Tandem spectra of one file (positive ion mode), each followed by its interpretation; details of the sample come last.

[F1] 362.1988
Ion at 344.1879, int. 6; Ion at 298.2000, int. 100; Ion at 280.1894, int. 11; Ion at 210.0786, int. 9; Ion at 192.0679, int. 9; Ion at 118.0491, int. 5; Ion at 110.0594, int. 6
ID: Tentative composition C17H32NO5S+. A better scan would help confirm this. (p = 0.79). RT 5.5 min.
Fragment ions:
- 110.0594 C6H8NO+
- 118.0491 C4H8NO3+
- 192.0679 C7H14NO3S+
- 210.0786 C7H16NO4S+
- 280.1894 C16H26NO3+ (loss of CH6O2S)
- 298.2000 C16H28NO4+ (loss of CH4OS)
- 344.1879 C17H30NO4S+ (loss of H2O)

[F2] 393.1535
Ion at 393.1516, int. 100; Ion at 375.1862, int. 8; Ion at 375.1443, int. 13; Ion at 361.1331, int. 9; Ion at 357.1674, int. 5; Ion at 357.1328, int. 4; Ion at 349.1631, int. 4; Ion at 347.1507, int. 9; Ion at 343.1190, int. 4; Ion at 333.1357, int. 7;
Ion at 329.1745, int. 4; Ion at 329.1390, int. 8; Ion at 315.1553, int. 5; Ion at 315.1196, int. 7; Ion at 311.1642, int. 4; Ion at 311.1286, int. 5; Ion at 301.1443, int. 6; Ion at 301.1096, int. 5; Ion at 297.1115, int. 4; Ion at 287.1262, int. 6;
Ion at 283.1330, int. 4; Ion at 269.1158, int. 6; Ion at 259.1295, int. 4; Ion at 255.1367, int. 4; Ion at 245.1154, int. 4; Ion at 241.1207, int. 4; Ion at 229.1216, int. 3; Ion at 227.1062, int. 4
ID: Tentative composition C20H25O8+. RT 5.0 min.

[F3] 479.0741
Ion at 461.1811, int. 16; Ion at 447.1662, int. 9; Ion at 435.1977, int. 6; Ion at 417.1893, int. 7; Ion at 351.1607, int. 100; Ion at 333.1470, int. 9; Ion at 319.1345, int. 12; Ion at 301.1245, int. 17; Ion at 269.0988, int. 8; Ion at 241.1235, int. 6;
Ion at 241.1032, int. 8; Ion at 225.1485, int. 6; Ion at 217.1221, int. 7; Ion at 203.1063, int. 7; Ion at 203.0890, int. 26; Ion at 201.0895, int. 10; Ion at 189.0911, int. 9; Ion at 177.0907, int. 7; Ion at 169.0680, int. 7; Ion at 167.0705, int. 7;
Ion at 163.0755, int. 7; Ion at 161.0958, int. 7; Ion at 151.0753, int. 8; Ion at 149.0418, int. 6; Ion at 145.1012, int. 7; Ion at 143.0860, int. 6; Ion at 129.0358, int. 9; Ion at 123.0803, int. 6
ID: By mass alone: 123.0803 C8H11O+. RT 5.2 min.

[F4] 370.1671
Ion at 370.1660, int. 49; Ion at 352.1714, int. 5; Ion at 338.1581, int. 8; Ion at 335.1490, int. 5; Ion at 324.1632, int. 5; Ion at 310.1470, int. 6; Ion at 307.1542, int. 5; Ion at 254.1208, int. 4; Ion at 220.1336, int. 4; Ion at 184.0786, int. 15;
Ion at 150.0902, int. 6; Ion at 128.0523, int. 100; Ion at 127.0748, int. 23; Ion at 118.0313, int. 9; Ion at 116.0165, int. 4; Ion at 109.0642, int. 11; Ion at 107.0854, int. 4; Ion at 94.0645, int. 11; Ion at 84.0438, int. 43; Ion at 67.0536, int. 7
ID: C18H28NO5S+; most likely C18H27NO5S as [M+H]+. No structure assigned. (p = 0.82). RT 5.3 min.
Fragment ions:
- 67.0536 C5H7+
- 84.0438 C4H6NO+
- 94.0645 C6H8N+
- 107.0854 C8H11+
- 109.0642 C7H9O+
- 116.0165 C4H6NOS+
- 118.0313 C4H8NOS+
- 127.0748 C7H11O2+
- 128.0523 C6H10NS+
- 150.0902 C9H12NO+
- 184.0786 C9H14NOS+
- 370.1660 precursor

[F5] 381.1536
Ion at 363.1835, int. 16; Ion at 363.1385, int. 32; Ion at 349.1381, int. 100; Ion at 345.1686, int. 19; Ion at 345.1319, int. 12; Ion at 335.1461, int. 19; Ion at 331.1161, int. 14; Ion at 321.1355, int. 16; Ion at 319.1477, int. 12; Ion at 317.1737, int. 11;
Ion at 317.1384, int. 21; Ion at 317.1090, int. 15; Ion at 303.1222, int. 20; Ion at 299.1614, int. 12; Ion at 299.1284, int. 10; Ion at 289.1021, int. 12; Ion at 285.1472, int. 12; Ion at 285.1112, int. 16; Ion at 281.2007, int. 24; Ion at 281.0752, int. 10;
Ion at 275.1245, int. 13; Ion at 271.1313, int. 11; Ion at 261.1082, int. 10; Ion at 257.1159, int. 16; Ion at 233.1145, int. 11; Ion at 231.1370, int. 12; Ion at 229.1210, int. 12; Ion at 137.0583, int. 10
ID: Precursor loses 2 H2O to 345.1319, CH2O2 to 335.1461. RT 5.1 min.

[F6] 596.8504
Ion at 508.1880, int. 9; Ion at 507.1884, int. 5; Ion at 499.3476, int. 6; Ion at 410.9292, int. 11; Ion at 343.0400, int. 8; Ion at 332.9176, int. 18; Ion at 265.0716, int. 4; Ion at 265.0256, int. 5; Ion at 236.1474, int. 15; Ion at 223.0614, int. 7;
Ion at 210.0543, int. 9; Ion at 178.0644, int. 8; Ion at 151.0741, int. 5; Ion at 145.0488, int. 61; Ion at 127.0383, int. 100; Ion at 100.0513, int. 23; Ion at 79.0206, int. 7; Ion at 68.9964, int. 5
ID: By mass alone: 145.0488 C6H9O4+, 127.0383 C6H7O3+. RT 5.4 min.

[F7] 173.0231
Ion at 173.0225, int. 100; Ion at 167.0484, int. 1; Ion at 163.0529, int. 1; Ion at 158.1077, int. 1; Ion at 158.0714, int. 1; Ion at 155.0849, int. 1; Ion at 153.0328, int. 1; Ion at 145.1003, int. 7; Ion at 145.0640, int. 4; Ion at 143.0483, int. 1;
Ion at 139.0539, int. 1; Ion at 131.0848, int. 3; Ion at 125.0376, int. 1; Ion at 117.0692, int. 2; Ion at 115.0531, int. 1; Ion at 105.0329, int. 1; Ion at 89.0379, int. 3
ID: Tentative composition C10H5O3+. RT 5.1 min.

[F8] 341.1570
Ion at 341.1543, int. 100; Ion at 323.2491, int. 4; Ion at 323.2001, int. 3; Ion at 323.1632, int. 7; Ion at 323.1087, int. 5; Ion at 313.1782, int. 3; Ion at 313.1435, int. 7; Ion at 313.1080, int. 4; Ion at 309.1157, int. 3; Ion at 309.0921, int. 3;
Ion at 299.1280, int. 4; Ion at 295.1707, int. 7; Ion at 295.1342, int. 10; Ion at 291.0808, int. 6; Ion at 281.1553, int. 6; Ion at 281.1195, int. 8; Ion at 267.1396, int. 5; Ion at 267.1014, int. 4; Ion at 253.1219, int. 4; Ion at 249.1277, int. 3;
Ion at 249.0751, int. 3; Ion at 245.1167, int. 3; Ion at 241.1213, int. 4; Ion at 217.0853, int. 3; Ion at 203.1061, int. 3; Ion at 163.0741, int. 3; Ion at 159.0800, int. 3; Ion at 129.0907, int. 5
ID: Tentative composition C15H26NaO7+. Another ion of the same compound would help confirm this. RT 4.9 min.

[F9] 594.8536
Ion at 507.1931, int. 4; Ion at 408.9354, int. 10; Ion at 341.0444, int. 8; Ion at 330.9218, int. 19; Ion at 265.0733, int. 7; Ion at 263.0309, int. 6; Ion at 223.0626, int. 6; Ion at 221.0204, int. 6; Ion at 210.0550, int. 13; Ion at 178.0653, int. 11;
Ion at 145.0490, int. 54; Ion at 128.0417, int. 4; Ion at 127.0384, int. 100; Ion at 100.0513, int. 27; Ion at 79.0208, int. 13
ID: By mass alone: 145.0490 C6H9O4+, 127.0384 C6H7O3+. RT 5.4 min.

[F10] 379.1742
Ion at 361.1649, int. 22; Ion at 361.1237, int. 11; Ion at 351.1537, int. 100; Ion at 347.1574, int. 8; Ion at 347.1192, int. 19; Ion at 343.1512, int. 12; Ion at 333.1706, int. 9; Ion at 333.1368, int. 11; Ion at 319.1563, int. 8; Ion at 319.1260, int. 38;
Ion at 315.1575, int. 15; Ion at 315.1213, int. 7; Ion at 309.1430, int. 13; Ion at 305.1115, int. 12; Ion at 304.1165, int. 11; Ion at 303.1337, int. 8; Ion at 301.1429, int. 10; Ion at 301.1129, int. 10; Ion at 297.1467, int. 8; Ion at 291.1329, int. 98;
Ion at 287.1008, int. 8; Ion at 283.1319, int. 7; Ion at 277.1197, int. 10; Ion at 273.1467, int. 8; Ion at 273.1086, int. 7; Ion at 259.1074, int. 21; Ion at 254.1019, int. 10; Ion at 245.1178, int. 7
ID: The ion is C20H27O7+. A better scan would help confirm this. RT 5.2 min.

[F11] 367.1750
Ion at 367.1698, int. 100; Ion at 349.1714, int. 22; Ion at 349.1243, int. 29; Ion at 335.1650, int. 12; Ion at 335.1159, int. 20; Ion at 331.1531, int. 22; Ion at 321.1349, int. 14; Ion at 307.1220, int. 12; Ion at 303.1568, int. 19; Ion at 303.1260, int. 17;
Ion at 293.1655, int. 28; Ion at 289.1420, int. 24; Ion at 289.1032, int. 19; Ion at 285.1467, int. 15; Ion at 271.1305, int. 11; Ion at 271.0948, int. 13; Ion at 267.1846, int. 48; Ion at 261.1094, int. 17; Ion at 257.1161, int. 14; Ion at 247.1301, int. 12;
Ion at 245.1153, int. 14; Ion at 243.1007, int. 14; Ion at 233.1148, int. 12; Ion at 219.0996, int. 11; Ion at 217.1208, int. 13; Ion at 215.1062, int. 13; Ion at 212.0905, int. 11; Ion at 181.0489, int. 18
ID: Precursor loses 2 H2O to 331.1531, CH2O2 + H2O to 303.1568. RT 4.8 min.

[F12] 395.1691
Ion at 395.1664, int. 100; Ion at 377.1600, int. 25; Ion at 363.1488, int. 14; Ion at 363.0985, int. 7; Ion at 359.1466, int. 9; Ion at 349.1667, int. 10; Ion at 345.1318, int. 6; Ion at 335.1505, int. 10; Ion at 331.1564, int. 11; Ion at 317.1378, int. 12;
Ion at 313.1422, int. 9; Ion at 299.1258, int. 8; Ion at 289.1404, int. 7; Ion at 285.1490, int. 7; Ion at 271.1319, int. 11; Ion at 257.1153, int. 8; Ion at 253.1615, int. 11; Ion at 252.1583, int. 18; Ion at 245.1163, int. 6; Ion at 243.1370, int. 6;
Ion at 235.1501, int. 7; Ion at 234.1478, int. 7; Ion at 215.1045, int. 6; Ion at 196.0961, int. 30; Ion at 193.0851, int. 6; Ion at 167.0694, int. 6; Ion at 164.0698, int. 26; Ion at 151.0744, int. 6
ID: The ion is C20H27O8+. A better scan would help confirm this. RT 5.3 min.

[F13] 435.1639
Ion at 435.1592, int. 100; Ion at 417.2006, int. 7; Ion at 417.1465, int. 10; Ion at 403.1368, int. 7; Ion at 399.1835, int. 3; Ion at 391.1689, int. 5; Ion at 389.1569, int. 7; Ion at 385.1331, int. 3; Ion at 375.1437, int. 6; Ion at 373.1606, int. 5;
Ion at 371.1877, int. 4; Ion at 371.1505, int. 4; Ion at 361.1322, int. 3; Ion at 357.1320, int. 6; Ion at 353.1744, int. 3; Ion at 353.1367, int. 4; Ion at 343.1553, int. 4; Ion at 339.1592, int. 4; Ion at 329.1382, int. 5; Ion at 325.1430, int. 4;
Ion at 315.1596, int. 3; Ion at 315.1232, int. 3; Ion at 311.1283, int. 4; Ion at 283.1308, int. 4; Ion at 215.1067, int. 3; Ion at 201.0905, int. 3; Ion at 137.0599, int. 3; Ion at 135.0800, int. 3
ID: Precursor loses CH4O to 403.1368, CH2O2 to 389.1569. By mass alone: 135.0800 C9H11O+. RT 5.1 min.

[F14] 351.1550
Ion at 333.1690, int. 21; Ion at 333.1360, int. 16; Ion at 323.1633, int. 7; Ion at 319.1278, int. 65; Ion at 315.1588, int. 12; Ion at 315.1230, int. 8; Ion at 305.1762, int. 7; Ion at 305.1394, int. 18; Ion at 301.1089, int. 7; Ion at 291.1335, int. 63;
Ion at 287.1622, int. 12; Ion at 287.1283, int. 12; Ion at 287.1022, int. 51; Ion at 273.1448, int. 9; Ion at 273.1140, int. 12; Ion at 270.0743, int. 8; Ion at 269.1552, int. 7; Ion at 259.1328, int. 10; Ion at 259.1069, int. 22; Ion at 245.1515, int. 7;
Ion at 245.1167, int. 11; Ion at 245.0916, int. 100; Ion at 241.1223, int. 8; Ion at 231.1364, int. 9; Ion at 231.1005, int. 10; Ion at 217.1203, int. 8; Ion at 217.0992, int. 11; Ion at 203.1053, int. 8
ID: C17H23N2O6+; most likely C17H22N2O6 as [M+H]+. No structure assigned. (p = 0.85). RT 5.3 min.
Fragment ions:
- 203.1053 C13H15O2+
- 217.1203 C14H17O2+
- 231.1005 C14H15O3+
- 231.1364 C15H19O2+
- 245.0916 C13H13N2O3+
- 245.1167 C15H17O3+
- 245.1515 C16H21O2+
- 259.1069 C14H15N2O3+ (loss of C3H8O3)
- 270.0743 C15H12NO4+ (loss of C2H11NO2)
- 287.1022 C15H15N2O4+ (loss of C2H8O2)
- 291.1335 C15H19N2O4+ (loss of C2H4O2)
- 319.1278 C16H19N2O5+ (loss of CH4O)

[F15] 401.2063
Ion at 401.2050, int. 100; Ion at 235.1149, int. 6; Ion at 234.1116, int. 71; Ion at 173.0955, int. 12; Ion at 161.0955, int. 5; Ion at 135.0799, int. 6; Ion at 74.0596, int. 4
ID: C22H29N2O5+; most likely C22H28N2O5 as [M+H]+. No structure assigned. (p = 0.87). RT 5.2 min.
Fragment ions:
- 74.0596 C3H8NO+
- 135.0799 C9H11O+
- 161.0955 C11H13O+
- 173.0955 C12H13O+
- 234.1116 C13H16NO3+
- 401.2050 precursor
Candidates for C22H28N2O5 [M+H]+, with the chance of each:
- 0.20 CC(Cc1ccc(OCC2CNC(=O)O2)cc1)NCC(O)COc1ccccc1 (in silico)
- 0.80 not listed

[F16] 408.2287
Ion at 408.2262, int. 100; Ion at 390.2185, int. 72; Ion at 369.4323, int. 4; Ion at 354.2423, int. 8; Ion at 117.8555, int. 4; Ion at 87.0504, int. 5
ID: C23H35ClNO3+; most likely C23H34ClNO3 as [M+H]+. No structure assigned. A better scan would help confirm this. (p = 0.71). RT 5.2 min.
Fragment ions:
- 354.2423 C23H32NO2+ (loss of H3ClO)
- 390.2185 C23H33ClNO2+ (loss of H2O)
- 408.2262 precursor
Candidates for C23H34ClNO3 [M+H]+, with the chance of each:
- 0.08 Pinnarine, CC1=CCC2CCCC3(CCCC3C(C)C=CC(O)C=C(Cl)CCOC1=O)N2
- 0.06 CCCCCC(O)c1ccc(N2CCC(Cl)C2CC=CCCCC(=O)O)cc1
- 0.86 not listed

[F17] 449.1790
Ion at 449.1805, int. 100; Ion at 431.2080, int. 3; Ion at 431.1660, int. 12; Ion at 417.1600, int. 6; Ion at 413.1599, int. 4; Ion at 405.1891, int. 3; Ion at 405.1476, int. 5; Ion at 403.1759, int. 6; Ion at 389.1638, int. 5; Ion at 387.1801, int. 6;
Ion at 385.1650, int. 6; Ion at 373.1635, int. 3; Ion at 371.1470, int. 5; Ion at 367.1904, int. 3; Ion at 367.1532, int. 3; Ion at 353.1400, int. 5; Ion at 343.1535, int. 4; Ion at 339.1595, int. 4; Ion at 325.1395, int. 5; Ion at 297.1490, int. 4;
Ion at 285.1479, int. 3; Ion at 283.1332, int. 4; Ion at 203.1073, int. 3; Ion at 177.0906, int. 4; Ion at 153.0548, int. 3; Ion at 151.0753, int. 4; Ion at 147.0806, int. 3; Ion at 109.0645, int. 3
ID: Tentative composition C23H29O9+. A better scan would help confirm this. RT 5.2 min.

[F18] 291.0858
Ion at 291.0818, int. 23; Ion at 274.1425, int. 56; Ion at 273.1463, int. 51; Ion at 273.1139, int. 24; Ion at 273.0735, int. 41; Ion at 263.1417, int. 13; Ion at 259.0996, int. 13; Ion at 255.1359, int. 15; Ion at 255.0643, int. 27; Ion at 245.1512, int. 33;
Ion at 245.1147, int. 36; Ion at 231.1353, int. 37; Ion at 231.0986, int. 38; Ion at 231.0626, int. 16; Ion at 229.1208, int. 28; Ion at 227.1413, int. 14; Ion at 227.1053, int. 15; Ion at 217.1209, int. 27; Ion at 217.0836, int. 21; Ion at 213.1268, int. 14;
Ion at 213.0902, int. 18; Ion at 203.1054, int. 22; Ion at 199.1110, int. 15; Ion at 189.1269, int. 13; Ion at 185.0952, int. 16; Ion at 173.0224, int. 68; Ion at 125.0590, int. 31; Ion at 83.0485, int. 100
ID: C15H15O6+; most likely C15H14O6 as [M+H]+. No structure assigned. RT 5.1 min.

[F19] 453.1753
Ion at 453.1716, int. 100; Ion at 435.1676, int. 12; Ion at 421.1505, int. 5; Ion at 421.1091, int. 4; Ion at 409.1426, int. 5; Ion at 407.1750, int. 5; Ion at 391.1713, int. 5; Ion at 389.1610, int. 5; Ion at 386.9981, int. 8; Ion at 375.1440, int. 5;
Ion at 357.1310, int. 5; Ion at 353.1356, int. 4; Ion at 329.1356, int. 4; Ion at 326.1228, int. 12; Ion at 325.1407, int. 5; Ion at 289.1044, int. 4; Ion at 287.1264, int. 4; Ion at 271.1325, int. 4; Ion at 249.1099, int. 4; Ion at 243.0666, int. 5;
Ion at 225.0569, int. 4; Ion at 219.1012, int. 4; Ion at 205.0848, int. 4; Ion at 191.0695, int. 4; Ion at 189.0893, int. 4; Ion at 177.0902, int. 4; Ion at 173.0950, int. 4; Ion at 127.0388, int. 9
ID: Tentative composition C22H29O10+. RT 4.8 min.

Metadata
Source given for the study: environmental samples
Instrument: LTQ Orbitrap Elite
Material: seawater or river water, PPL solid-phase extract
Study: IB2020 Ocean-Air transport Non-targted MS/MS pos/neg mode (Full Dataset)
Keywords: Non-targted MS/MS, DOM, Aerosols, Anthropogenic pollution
